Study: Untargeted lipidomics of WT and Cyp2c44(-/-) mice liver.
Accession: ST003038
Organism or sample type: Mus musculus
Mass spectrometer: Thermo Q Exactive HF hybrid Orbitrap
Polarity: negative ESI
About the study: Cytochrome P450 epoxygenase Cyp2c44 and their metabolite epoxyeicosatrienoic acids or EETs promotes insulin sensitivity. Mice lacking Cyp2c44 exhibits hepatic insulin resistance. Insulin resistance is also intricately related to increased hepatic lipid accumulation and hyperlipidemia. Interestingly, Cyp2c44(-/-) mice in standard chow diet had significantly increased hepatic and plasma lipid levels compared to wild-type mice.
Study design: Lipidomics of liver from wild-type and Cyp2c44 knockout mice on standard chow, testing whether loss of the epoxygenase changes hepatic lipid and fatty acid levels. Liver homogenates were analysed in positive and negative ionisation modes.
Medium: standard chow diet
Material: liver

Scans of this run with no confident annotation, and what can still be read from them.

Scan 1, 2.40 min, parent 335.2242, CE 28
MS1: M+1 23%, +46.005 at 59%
MZ 335.224 INT 100 precursor
MZ 317.213 INT 7 C20H29O3- (H2O lost)
MZ 300.967 INT 9
MZ 280.031 INT 6
MZ 247.171 INT 6 C16H23O2- (C4H8O2 lost)
MZ 239.128 INT 9
MZ 207.138 INT 6
MZ 195.139 INT 7 C12H19O2-
MZ 167.108 INT 11 C10H15O2-
MZ 87.045 INT 6 C4H7O2-
MZ 78.027 INT 5
MZ 68.994 INT 5
MZ 61.988 INT 8
MZ 59.014 INT 7 C2H3O2-
MZ 57.035 INT 8 C3H5O-
Assignment: Best ion formula, uncertain: C20H31O4-.

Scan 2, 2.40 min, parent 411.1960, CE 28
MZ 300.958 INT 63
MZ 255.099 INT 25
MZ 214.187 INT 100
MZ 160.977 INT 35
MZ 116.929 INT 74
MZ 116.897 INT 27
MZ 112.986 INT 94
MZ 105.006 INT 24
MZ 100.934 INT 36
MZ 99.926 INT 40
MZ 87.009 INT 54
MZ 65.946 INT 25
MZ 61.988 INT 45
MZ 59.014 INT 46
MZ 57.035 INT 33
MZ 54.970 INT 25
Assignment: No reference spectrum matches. Formula: undetermined. Small ions: 87.009 C3H3O3-, 59.014 C2H3O2-, 57.035 C3H5O-. The spectrum may be mixed.

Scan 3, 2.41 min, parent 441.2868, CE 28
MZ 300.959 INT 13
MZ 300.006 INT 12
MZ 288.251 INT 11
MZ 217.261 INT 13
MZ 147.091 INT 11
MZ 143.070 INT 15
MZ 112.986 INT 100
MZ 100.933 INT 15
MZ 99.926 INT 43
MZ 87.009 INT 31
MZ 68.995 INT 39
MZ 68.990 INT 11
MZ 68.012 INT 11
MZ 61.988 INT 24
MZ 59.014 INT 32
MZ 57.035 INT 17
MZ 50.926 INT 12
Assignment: Best ion formula, uncertain: C24H41O7-. Another ion of the same compound would help confirm this. Much of the strong signal is not assigned to this ion. The spectrum may be mixed.

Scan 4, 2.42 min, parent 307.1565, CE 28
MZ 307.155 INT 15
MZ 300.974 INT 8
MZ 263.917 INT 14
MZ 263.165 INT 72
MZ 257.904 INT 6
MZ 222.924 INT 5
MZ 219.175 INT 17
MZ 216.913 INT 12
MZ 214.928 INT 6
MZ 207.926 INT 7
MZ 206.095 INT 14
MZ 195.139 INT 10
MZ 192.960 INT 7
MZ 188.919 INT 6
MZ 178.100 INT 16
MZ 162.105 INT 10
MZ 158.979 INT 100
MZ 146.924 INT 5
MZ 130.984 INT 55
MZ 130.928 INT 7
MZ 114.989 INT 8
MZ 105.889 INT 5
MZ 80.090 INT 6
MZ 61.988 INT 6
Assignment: Best ion formula, uncertain: C17H23O5-. Much of the strong signal is not assigned to this ion. The spectrum may be mixed.

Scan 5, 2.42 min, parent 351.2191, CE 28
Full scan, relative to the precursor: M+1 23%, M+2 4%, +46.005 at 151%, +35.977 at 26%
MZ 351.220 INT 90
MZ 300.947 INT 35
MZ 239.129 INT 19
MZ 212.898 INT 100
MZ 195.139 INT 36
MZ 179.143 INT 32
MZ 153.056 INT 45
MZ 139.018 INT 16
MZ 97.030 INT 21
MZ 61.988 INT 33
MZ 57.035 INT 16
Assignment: Best ion formula, uncertain: C20H31O5-. Another ion of the same compound would help confirm this.

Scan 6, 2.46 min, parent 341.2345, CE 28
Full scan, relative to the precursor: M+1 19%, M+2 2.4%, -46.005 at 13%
MZ 341.234 INT 100 precursor
MZ 324.227 INT 1
MZ 323.223 INT 10 C19H31O4- (H2O lost)
MZ 313.239 INT 1 C18H33O4- (CO lost)
MZ 305.213 INT 6 C19H29O3- (2 H2O lost)
MZ 300.964 INT 1
MZ 297.243 INT 1 C18H33O3- (CO2 lost)
MZ 296.231 INT 1
MZ 295.228 INT 8 C18H31O3- (CH2O2 lost)
MZ 279.234 INT 8 C18H31O2- (CH2O3 lost)
MZ 272.959 INT 2
MZ 255.197 INT 6 C15H27O3- (C4H6O2 lost)
MZ 253.216 INT 2
MZ 174.976 INT 1
MZ 158.979 INT 4
MZ 134.062 INT 1
MZ 130.984 INT 1
MZ 116.928 INT 1
MZ 112.986 INT 1
MZ 99.926 INT 2
MZ 90.997 INT 1
MZ 87.045 INT 1 C4H7O2-
MZ 87.009 INT 11 C3H3O3-
MZ 83.961 INT 1
MZ 83.050 INT 1 C5H7O-
MZ 59.014 INT 2 C2H3O2-
MZ 57.035 INT 2 C3H5O-
Assignment: Best ion formula, uncertain: C19H33O5-.

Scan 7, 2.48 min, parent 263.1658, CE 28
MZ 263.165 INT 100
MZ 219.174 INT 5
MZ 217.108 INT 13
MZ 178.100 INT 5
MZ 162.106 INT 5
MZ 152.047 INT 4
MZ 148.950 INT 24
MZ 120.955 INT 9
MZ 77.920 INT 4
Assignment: Best ion formula, uncertain: C16H23O3-. A better scan would help confirm this. The spectrum may be mixed.

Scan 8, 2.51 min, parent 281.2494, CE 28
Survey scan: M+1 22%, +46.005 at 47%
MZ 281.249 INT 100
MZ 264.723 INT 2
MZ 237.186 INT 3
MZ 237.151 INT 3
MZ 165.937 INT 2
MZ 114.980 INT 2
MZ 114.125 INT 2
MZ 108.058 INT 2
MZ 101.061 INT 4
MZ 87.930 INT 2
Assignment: Tentatively the lipid FA 18:1 (C18H34O2, [M-H]-).
